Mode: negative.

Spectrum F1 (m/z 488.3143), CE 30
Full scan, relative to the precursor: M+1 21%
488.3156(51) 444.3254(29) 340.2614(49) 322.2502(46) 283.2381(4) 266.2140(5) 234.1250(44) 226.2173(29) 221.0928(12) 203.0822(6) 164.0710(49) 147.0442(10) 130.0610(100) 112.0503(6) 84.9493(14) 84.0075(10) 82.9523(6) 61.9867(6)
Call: Mass differences fit CO2 to 444.3254. Candidate ion formulas, none certain: C32H42NO3- (82% of fragment height). Top candidate: [M-H]- of C32H43NO3. If C32H42NO3-: fragment formulas: 444.3254 C31H42NO-, 340.2614 C23H34NO-, 322.2502 C23H32N-, 283.2381 C21H31-, 234.1250 C17H16N-, 226.2173 C14H28NO-, 221.0928 C16H13O-, 164.0710 C9H10NO2-, 147.0442 C9H7O2-, 84.0075 C3H2NO2-. Retention time: 784 s.

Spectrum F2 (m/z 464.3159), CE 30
464.3156(10)[C23H47NO6P- precursor] 196.0376(9) 140.0107(4)[C2H7NO4P-] 61.9869(100)
Call: Best ion formula, uncertain: C23H47NO6P-. The spectrum may be mixed. Retention time: 782 s.

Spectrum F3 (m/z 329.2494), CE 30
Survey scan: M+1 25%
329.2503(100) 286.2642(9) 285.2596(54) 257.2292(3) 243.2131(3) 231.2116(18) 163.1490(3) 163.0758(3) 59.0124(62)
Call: Mass differences fit CO2 to 285.2596. Low-mass fragments fit 59.0124 C2H3O2-. Retention time: 783 s.

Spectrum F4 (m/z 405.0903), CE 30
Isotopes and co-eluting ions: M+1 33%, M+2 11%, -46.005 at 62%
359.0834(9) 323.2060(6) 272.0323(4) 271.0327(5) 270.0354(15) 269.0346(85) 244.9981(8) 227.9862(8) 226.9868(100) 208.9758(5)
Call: Candidate ion formulas, none certain: C19H15F2N2O6- (90% of fragment height). Retention time: 782 s.

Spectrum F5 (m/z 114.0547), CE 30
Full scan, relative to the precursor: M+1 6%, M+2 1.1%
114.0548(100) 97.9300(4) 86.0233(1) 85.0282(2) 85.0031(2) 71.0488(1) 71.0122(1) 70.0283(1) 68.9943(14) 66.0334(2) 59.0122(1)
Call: Ion C5H8NO2-, likely [M-H]- of C5H9NO2; structure open. Retention time: 783 s.

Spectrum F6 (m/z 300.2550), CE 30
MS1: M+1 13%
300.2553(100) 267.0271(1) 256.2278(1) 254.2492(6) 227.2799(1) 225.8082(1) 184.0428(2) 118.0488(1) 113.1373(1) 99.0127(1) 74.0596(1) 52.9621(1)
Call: Mass differences fit CH2O2 to 254.2492. Low-mass fragments fit 118.0488 C4H8NO3-, 74.0596 C3H8NO-. Retention time: 783 s.

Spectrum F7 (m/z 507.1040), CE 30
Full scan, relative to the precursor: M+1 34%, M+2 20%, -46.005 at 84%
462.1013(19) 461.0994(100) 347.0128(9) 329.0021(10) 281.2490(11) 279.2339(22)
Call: Mass differences fit CH2O2 to 461.0994. Candidate ion formulas, none certain: C25H19N2O10- (66% of fragment height); C22H23N2O10S- (66% of fragment height). Retention time: 782 s.

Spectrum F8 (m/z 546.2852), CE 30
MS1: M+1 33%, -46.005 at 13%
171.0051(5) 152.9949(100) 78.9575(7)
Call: Candidate ion formulas, none certain: C26H45NO9P- (94% of fragment height). Retention time: 783 s.

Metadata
Organism: Mus musculus
MS platform: Thermo Q Exactive Orbitrap
Preparation in this study: 20 mg kidney homogenized in cold methanol with 2-chlorophenylalanine, filtered; HSS T3 reversed-phase UPLC, Q Exactive Orbitrap, positive and negative modes.
Study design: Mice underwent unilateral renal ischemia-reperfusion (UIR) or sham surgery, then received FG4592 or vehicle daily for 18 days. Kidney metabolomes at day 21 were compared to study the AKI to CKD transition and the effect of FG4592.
Treatment: sham surgery
Strain: C57BL/6
Time: day 21 after surgery
Method: negative mode
Material: kidney
Title: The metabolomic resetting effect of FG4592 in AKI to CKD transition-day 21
